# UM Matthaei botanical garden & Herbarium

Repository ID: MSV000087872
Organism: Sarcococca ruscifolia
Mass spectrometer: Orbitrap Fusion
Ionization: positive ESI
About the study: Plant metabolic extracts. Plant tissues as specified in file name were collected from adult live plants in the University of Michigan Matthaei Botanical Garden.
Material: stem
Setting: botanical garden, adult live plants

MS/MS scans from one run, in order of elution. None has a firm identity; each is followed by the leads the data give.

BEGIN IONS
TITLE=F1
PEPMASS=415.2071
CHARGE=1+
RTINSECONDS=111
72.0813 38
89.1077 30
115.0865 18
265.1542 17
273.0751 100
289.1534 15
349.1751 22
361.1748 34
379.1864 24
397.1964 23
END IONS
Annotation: C19H31N2O8+; most likely C19H30N2O8 as [M+H]+. No structure assigned. Estimated probability 0.82.
Peaks:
397.1964 C19H29N2O7+ (H2O lost)
379.1864 C19H27N2O6+ (2 H2O lost)
361.1748 C19H25N2O5+ (3 H2O lost)
349.1751 C18H25N2O5+ (CH6O3 lost)
265.1542 C14H21N2O3+ (C5H10O5 lost)
115.0865 C5H11N2O+
89.1077 C4H13N2+
72.0813 C4H10N+

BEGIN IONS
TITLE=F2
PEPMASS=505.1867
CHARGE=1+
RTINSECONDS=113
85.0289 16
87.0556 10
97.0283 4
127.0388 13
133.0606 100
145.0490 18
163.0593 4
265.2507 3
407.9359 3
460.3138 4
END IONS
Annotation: Low-mass fragments fit 127.0388 C6H7O3+, 87.0556 C3H7N2O+.

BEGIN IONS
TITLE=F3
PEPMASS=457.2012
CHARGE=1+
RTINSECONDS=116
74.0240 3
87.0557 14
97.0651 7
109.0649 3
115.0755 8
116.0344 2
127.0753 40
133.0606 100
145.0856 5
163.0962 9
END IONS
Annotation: Low-mass fragments fit 163.0962 C7H15O4+, 145.0856 C7H13O3+, 127.0753 C7H11O2+, 115.0755 C6H11O2+, 97.0651 C6H9O+, 87.0557 C3H7N2O+.

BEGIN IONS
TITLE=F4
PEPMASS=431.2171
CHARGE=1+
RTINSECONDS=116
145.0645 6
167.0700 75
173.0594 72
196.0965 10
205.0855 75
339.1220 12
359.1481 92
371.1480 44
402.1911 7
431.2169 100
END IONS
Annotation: Ion formula probably C23H31N2O6+. Estimated probability 0.83.
Peaks:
431.2169 C23H31N2O6+ precursor
402.1911 C22H28NO6+ (CH3N lost)
371.1480 C21H23O6+ (C2H8N2 lost)
359.1481 C20H23O6+ (C3H8N2 lost)
339.1220 C20H19O5+ (C3H12N2O lost)
205.0855 C12H13O3+
196.0965 C10H14NO3+
173.0594 C11H9O2+
167.0700 C9H11O3+
145.0645 C10H9O+

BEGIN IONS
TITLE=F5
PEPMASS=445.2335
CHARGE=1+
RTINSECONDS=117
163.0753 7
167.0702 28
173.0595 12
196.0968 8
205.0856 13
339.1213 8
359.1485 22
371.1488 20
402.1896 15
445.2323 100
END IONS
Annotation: Low-mass fragments fit 167.0702 C9H11O3+.

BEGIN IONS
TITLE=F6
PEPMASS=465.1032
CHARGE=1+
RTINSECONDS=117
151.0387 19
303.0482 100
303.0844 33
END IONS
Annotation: Ion formula C21H21O12+; adduct and structure open. This scan alone may not settle the call.

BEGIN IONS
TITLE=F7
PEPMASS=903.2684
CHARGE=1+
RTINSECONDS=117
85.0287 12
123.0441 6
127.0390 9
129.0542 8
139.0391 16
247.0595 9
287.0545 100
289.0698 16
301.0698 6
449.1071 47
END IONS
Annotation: Low-mass fragments fit 139.0391 C7H7O3+, 129.0542 C6H9O3+, 127.0390 C6H7O3+, 123.0441 C7H7O2+, 85.0287 C4H5O2+.

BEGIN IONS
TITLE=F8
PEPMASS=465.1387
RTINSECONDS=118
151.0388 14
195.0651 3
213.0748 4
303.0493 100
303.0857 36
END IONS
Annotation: Ion formula probably C22H25O11+. Estimated probability 0.61.
Peaks:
303.0857 C16H15O6+ (C6H10O5 lost)
303.0493 C15H11O7+ (C7H14O4 lost)
151.0388 C8H7O3+

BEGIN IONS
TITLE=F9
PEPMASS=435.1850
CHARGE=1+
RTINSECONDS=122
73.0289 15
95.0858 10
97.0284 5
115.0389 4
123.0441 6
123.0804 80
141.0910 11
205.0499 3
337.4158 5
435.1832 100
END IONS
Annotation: Candidate ion formulas, none certain: C19H31O11+ (score 0.68, explains 62%). If right, neutral C19H30O11, [M+H]+. Assuming C19H31O11+: assigned ions: 205.0499 C11H9O4+, 141.0910 C8H13O2+, 123.0804 C8H11O+, 123.0441 C7H7O2+, 115.0389 C5H7O3+, 97.0284 C5H5O2+, 95.0858 C7H11+, 73.0289 C3H5O2+.

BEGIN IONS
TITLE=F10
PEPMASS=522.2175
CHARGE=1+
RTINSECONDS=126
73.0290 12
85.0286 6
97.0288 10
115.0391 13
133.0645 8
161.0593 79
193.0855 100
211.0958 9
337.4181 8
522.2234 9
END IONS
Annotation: [M+NH4]+ of C22H32O13; a weak lead is COc1cc(C=CCO)cc(OC)c1OC1OC(CO)C(O)C(O)C1OC1OCC(O)(CO)C1O or something close to it. Estimated probability 0.52.
Peaks:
522.2234 C22H36NO13+ precursor
211.0958 C11H15O4+
193.0855 C11H13O3+
161.0593 C10H9O2+
133.0645 C9H9O+
115.0391 C5H7O3+
97.0288 C5H5O2+
85.0286 C4H5O2+
73.0290 C3H5O2+
Ranked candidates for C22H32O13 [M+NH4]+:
Tinosinen, COc1cc(C=CCO)cc(OC)c1OC1OC(CO)C(O)C(OC2OCC(O)(CO)C2O)C1O: 0.28
COc1cc(C=CCO)cc(OC)c1OC1OC(CO)C(O)C(O)C1OC1OCC(O)(CO)C1O: 0.19
COc1cc(C=CCO)cc(OC2OC(CO)C(O)C(O)C2OC2OCC(O)(CO)C2O)c1OC: 0.05
COc1cc(C=CCO)cc(OC)c1OC1OCC(O)(COC2OC(CO)C(O)C(O)C2O)C1O: 0.05
COc1cc(C=CCO)cc(OC)c1OC1OC(COC2OCC(O)(CO)C2O)C(O)C(O)C1O: 0.05
other: 0.38

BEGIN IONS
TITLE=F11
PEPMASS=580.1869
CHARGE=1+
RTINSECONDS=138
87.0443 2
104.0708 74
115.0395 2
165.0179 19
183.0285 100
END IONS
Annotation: Candidate ion formulas, none certain: C23H34NO16+ (score 0.89, explains 83%). Assuming C23H34NO16+: fragments: 183.0285 C8H7O5+, 165.0179 C8H5O4+.

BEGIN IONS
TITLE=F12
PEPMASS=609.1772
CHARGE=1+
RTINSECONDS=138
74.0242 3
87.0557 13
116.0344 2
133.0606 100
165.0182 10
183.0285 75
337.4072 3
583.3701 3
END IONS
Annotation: Low-mass fragments fit 87.0557 C3H7N2O+. Candidate ion formulas, none certain: C23H33N2O17+ (score 0.13, explains 78%).

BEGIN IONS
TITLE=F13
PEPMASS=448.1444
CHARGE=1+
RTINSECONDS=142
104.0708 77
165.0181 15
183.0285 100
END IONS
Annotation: Ion formula C18H26NO12+; adduct and structure open. This scan alone may not settle the call. Estimated probability 0.93.
Peaks:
183.0285 C8H7O5+
165.0181 C8H5O4+
104.0708 C4H10NO2+

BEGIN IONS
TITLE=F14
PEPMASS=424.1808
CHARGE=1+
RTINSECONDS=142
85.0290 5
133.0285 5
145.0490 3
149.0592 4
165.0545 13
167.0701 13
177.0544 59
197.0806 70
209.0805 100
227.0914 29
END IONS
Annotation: C17H30NO11+; most likely C17H26O11 as [M+NH4]+. No structure assigned. Estimated probability 1.00.
Peaks:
227.0914 C11H15O5+ (C6H15NO6 lost)
209.0805 C11H13O4+
197.0806 C10H13O4+
177.0544 C10H9O3+
167.0701 C9H11O3+
165.0545 C9H9O3+
149.0592 C9H9O2+
133.0285 C8H5O2+
85.0290 C4H5O2+
Ranked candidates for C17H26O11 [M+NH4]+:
COc1cc(C(O)C(O)CO)cc(OC)c1OC1OC(CO)C(O)C(O)C1O: 0.10
other: 0.90

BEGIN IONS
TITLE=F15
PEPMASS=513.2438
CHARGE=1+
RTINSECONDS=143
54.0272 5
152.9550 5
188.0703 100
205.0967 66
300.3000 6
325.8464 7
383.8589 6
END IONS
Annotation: Candidate ion formulas, none certain: C24H37N2O10+ (score 0.17, explains 60%).

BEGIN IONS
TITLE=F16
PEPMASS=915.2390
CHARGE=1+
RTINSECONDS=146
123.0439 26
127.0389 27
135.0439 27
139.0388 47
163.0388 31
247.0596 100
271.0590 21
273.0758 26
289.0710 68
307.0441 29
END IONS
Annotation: Low-mass fragments fit 139.0388 C7H7O3+, 127.0389 C6H7O3+, 123.0439 C7H7O2+.

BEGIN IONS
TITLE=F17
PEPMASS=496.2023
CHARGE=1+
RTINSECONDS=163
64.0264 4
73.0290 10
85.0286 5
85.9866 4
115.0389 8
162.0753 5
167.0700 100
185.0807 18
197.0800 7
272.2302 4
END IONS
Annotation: [M+NH4]+ of C20H30O13; a weak lead is COc1cc(OC2OC(COC3OCC(O)C(O)C3O)C(O)C(O)C2O)cc(OC)c1OC or something close to it. Estimated probability 0.69.
Peaks:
197.0800 C10H13O4+
185.0807 C9H13O4+
167.0700 C9H11O3+
162.0753 C6H12NO4+
115.0389 C5H7O3+
85.0286 C4H5O2+
73.0290 C3H5O2+

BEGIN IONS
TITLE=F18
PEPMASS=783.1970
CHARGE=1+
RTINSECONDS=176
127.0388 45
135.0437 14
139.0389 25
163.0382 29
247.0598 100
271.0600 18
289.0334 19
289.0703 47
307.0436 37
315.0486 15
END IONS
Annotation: Ion formula probably C34H39O21+. Estimated probability 0.51.
Peaks:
289.0703 C15H13O6+
289.0334 C14H9O7+
271.0600 C15H11O5+
247.0598 C13H11O5+
163.0382 C9H7O3+
139.0389 C7H7O3+
135.0437 C8H7O2+
127.0388 C6H7O3+

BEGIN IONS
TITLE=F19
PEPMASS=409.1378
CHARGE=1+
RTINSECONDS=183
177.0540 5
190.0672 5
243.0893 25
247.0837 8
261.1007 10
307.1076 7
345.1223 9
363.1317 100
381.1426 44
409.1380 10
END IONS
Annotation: Precursor loses CO to 381.1426, CH2O2 to 363.1317.

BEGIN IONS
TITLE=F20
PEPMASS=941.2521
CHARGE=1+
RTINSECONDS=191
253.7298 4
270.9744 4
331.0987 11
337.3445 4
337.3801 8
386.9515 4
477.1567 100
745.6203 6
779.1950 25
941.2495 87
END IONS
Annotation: C39H50NaO25+; most likely C39H50O25 as [M+Na]+. No structure assigned. Class: Flavonoids. Estimated probability 0.77.
Peaks:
941.2495 C39H50NaO25+ precursor
477.1567 C18H30NaO13+
386.9515 C5H7O20+
Ranked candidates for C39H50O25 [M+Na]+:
CC1OC(OCC2OC(Oc3c(-c4ccc(O)c(O)c4)oc4cc(OC5OC(CO)C(O)C(O)C5O)cc(O)c4c3=O)C(OC3OC(C)C(O)C(O)C3O)C(O)C2O)C(O)C(O)C1O: 0.16
other: 0.84

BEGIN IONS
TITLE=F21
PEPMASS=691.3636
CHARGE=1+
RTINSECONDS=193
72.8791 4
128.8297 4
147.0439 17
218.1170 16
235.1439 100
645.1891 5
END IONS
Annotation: Candidate ion formulas, none certain: C32H55N2O14+ (score 0.12, explains 74%).

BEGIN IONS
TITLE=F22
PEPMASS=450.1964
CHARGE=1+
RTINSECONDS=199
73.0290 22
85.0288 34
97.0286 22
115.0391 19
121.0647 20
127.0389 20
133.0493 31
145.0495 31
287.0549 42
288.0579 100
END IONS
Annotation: Ion formula C19H32NO11+; adduct and structure open. Estimated probability 1.00.
Peaks:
145.0495 C6H9O4+
133.0493 C5H9O4+
127.0389 C6H7O3+
121.0647 C8H9O+
115.0391 C5H7O3+
97.0286 C5H5O2+
85.0288 C4H5O2+
73.0290 C3H5O2+

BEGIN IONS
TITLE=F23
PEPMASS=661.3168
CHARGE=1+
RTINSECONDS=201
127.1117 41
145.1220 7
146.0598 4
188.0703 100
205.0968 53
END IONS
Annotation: Low-mass fragments fit 145.1220 C8H17O2+, 127.1117 C8H15O+. Candidate ion formulas, none certain: C30H49N2O14+ (score 0.37, explains 100%).

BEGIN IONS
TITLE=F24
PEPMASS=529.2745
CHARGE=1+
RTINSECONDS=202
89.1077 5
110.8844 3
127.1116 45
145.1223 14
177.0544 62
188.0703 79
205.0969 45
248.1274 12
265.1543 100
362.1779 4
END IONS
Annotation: Candidate ion formulas, none certain: C25H41N2O10+ (score 0.78, explains 88%). Assuming C25H41N2O10+: fragment formulas: 265.1543 C14H21N2O3+, 248.1274 C14H18NO3+, 205.0969 C11H13N2O2+, 188.0703 C11H10NO2+, 177.0544 C10H9O3+, 145.1223 C8H17O2+, 127.1116 C8H15O+, 89.1077 C4H13N2+.

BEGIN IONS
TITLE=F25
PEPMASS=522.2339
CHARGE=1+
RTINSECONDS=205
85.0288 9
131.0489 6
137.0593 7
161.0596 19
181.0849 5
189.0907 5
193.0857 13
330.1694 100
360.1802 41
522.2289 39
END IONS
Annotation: Low-mass fragments fit 85.0288 C4H5O2+. Candidate ion formulas, none certain: C26H36NO10+ (score 0.12, explains 77%).

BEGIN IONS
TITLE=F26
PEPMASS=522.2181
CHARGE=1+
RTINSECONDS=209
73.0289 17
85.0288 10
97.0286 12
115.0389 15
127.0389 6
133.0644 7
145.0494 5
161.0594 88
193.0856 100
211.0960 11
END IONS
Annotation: [M+NH4]+ of C22H32O13; a weak lead is COc1cc(C=CCO)cc(OC)c1OC1OC(CO)C(O)C(O)C1OC1OCC(O)(CO)C1O or something close to it. Class: Organooxygen compounds. Estimated probability 0.52.
Peaks:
211.0960 C11H15O4+
193.0856 C11H13O3+
161.0594 C10H9O2+
145.0494 C6H9O4+
133.0644 C9H9O+
127.0389 C6H7O3+
115.0389 C5H7O3+
97.0286 C5H5O2+
85.0288 C4H5O2+
73.0289 C3H5O2+
Ranked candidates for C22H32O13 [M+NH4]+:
Tinosinen, COc1cc(C=CCO)cc(OC)c1OC1OC(CO)C(O)C(OC2OCC(O)(CO)C2O)C1O: 0.28
COc1cc(C=CCO)cc(OC)c1OC1OC(CO)C(O)C(O)C1OC1OCC(O)(CO)C1O: 0.19
COc1cc(C=CCO)cc(OC2OC(CO)C(O)C(O)C2OC2OCC(O)(CO)C2O)c1OC: 0.05
COc1cc(C=CCO)cc(OC)c1OC1OCC(O)(COC2OC(CO)C(O)C(O)C2O)C1O: 0.05
COc1cc(C=CCO)cc(OC)c1OC1OC(COC2OCC(O)(CO)C2O)C(O)C(O)C1O: 0.05
other: 0.38

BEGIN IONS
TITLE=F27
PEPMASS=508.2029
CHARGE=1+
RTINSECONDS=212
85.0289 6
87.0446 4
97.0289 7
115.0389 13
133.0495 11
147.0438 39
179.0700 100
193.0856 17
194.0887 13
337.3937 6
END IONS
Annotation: Low-mass fragments fit 133.0495 C5H9O4+, 115.0389 C5H7O3+.

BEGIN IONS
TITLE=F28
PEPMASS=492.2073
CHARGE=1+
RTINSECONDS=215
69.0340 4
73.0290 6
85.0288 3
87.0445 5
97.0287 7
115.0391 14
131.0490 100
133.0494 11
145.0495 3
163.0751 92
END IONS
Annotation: [M+NH4]+ of C21H30O12; a weak lead is COc1cc(C=CCO)ccc1OC1OC(COC2OCC(O)(CO)C2O)C(O)C(O)C1O or something close to it. Estimated probability 0.52.
Peaks:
163.0751 C10H11O2+
133.0494 C5H9O4+
131.0490 C9H7O+
115.0391 C5H7O3+
97.0287 C5H5O2+
87.0445 C4H7O2+
73.0290 C3H5O2+
Ranked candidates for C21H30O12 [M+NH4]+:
COc1cc(C=CCO)ccc1OC1OC(CO)C(O)C(OC2OCC(O)(CO)C2O)C1O: 0.06
COc1cc(C=CCOC2OC(COC3OCC(O)(CO)C3O)C(O)C(O)C2O)ccc1O: 0.04
COc1cc(C=CCO)ccc1OC1OC(COC2OCC(O)(CO)C2O)C(O)C(O)C1O: 0.04
other: 0.86

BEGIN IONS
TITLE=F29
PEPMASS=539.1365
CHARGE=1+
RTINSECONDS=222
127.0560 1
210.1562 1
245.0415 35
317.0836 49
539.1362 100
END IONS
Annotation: C22H28NaO14+; most likely C22H28O14 as [M+Na]+. No structure assigned. Estimated probability 0.73.
Peaks:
539.1362 C22H28NaO14+ precursor
317.0836 C11H18NaO9+
245.0415 C11H10NaO5+

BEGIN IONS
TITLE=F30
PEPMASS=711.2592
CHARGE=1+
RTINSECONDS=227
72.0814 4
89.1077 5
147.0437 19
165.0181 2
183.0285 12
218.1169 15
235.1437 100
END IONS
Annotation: Ion formula probably C32H43N2O16+. Another ion of the same compound would help confirm this. Estimated probability 0.80.
Peaks:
235.1437 C13H19N2O2+
218.1169 C13H16NO2+
183.0285 C8H7O5+
147.0437 C9H7O2+
89.1077 C4H13N2+
72.0814 C4H10N+
